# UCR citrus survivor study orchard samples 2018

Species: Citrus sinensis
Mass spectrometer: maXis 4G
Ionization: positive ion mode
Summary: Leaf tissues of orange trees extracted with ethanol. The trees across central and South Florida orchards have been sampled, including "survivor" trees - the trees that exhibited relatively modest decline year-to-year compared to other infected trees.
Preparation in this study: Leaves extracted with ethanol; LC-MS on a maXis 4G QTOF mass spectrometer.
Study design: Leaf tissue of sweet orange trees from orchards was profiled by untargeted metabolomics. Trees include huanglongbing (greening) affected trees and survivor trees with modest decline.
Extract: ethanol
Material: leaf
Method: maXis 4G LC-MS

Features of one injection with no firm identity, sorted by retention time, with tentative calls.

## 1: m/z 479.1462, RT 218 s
251.068;999[C14H12NaO3+]  252.069;163  253.076;49  269.080;220[C16H13O4+]
Identity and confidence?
Composition C28H24NaO6+; not identified further. This scan alone may not settle the call. Estimated probability 0.97.

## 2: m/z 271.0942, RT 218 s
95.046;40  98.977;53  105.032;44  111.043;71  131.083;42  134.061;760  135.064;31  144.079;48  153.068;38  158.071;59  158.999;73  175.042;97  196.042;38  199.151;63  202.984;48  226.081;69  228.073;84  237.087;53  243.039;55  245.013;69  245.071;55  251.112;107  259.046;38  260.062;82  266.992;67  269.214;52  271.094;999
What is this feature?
Composition C14H16NaO4+; not identified further. This ion alone may not settle the call.

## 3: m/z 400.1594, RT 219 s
134.060;999[C8H8NO+]  135.063;81  152.070;49[C8H10NO2+]  296.113;230[C14H18NO6+]  400.163;137[C18H26NO9+ (precursor)]
Best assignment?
Tentative composition C18H26NO9+. Estimated probability 0.58.
Possible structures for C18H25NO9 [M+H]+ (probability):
- CNc1ccccc1C(=O)OCC1OC(OC(C)(C)C(=O)O)C(O)C(O)C1O (in silico), p=11%
- something else, p=89%

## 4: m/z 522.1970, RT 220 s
224.108;133  225.113;42  226.087;203[C14H12NO2+]  256.133;999[C16H18NO2+]  257.135;227  259.099;49  265.087;84  274.071;133[C14H12NO5+]  274.145;186  275.152;51  286.066;51  297.072;51  522.191;43[C25H32NO11+ (precursor)]
What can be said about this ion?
Likely formula C25H31NO11 ([M+H]+, ion C25H32NO11+). Estimated probability 0.76.
Possible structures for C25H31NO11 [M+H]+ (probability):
- COc1c(C=CC(C)(C)OC2OC(COC(=O)CC(=O)O)C(O)C(O)C2O)c(=O)n(C)c2ccccc12 (in silico), p=14%
- something else, p=86%

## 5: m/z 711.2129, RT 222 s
149.060;57[C9H9O2+]  177.056;55  207.067;130  314.044;51  329.061;44  347.076;154[C17H15O8+]  355.118;43[C20H19O6+]  375.070;451[C18H15O9+]  376.074;98  390.094;134[C19H18O9+•]  391.096;71[C26H15O4+]  405.119;999[C20H21O9+]  406.122;180  711.220;92[C32H39O18+ (precursor)]
Annotation?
Likely formula C32H38O18 ([M+H]+, ion C32H39O18+). Estimated probability 0.83.

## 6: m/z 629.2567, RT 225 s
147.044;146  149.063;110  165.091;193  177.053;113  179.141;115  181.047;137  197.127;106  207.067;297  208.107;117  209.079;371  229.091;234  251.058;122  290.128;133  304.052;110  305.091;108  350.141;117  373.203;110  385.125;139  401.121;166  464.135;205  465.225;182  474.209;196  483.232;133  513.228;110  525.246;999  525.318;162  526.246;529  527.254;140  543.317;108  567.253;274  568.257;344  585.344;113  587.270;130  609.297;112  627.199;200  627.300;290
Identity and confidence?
Tentative composition C31H42NaO12+.

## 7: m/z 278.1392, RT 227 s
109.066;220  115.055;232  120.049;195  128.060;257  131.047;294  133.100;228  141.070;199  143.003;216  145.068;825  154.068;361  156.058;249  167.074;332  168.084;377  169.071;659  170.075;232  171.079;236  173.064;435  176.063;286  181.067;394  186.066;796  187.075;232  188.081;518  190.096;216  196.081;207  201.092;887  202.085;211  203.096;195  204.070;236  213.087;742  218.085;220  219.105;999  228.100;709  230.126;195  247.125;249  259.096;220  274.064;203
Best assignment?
Tentative composition C15H20NO4+. This scan alone may not settle the call. Much of the strong signal is not assigned to this ion.

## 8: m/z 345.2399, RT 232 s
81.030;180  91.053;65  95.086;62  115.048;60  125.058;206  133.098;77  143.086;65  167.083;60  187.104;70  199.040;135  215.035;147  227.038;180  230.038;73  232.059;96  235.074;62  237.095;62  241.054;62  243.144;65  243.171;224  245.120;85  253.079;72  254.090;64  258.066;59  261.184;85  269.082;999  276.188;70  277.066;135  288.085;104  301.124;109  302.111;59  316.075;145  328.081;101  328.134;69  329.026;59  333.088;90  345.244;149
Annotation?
Tentative composition C20H34NaO3+. This scan alone may not settle the call. Much of the strong signal is not assigned to this ion.

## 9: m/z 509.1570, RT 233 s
165.091;502[C10H13O2+]  175.112;41[C12H15O+]  177.058;46  178.049;138  189.053;50[C6H14KO4+]  251.068;257[C11H16KO4+]  259.098;58  265.080;55  269.075;50  270.088;41  281.080;999[C17H13O4+]  282.084;122  283.095;917[C17H15O4+]  284.098;76  285.101;57  299.091;120[C17H15O5+]  383.675;286  384.178;234  391.656;49  392.162;58  489.211;44  489.321;43  507.216;216
Annotation?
Tentative composition C26H30KO8+. Estimated probability 0.59.

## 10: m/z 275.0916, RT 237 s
149.059;60[C9H9O2+]  177.055;160[C10H9O3+ loss of C5H6O2]  205.050;999[C11H9O4+ loss of C4H6O]  206.055;52  213.055;42[C13H9O3+ loss of C2H6O2]  214.062;238[C13H10O3+•]  229.084;45  242.056;186  257.081;354[C15H13O4+ loss of H2O]  275.093;441[C15H15O5+ (precursor)]
Annotation?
Likely formula C15H14O5 ([M+H]+, ion C15H15O5+). Likely class: Coumarins and derivatives. Estimated probability 0.87.

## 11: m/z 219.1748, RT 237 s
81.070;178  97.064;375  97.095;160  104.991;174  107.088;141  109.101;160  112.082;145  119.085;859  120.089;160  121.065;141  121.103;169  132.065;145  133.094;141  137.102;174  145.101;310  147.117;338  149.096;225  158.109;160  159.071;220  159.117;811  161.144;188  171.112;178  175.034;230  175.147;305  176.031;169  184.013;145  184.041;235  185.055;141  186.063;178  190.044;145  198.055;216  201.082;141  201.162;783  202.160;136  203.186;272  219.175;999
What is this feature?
Composition C15H23O+; not identified further.

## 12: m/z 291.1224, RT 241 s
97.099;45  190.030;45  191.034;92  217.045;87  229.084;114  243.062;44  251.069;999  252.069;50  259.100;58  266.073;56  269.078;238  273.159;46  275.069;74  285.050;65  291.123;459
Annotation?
Tentative composition C16H19O5+. This scan alone may not settle the call. Much of the strong signal is not assigned to this ion.

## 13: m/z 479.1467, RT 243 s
219.103;45  249.075;413[C13H13O5+]  250.076;75  251.068;999[C14H12NaO3+]  252.070;157  269.081;138[C16H13O4+]
Identity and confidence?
Composition C28H24NaO6+; not identified further. This scan alone may not settle the call. Estimated probability 0.97.

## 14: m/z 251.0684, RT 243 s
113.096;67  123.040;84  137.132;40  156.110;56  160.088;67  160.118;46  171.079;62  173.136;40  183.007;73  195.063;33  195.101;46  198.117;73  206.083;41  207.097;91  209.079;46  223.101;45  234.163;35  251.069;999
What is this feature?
Composition C14H12NaO3+; not identified further. This ion alone may not settle the call.

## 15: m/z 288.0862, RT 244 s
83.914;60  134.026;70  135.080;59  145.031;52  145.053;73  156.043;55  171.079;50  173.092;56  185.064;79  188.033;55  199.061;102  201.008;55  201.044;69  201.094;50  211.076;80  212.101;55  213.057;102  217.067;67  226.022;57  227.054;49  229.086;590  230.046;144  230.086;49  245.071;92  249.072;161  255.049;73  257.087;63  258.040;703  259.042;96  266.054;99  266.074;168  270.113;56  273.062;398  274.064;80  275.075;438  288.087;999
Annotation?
Likely formula C15H13NO5 ([M+H]+, ion C15H14NO5+).

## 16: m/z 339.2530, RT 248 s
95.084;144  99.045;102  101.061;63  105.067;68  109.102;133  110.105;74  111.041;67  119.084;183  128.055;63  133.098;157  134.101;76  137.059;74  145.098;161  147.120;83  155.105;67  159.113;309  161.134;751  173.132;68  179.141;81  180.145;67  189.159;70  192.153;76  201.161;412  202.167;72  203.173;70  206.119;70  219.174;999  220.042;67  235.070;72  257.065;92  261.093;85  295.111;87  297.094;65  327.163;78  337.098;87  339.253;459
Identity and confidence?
Composition C20H35O4+; not identified further.
